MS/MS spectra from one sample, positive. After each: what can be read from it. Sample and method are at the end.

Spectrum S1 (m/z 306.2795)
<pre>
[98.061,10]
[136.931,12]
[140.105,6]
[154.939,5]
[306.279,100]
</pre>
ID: Ion formula probably C20H36NO+. Eluted at 401 s.

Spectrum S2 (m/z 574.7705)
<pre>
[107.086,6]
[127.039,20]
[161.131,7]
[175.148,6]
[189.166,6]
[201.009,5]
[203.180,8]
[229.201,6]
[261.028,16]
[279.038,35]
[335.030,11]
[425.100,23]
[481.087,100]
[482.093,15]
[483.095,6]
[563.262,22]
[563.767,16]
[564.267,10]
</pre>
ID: By mass alone: 127.039 C6H7O3+, 107.086 C8H11+. Eluted at 368 s.

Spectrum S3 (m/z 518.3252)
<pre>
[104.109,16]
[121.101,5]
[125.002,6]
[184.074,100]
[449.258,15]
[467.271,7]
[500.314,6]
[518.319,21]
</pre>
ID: Likely formula C26H48NO7P ([M+H]+, ion C26H49NO7P+). Estimated probability 0.87. Eluted at 392 s.
Assigned peaks: 518.319 = C26H49NO7P+ (precursor) | 500.314 = C26H47NO6P+ (H2O lost) | 184.074 = C5H15NO4P+ | 121.101 = C9H13+

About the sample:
Organism: Mus musculus
MS platform: maXis
Preparation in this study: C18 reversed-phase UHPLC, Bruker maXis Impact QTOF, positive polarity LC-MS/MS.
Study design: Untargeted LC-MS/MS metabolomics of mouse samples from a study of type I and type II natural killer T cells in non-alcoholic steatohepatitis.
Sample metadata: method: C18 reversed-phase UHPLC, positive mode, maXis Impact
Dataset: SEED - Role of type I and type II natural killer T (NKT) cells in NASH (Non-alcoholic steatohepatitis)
Keywords: metabolomics, Non-alcoholic steatohepatitis
Accession: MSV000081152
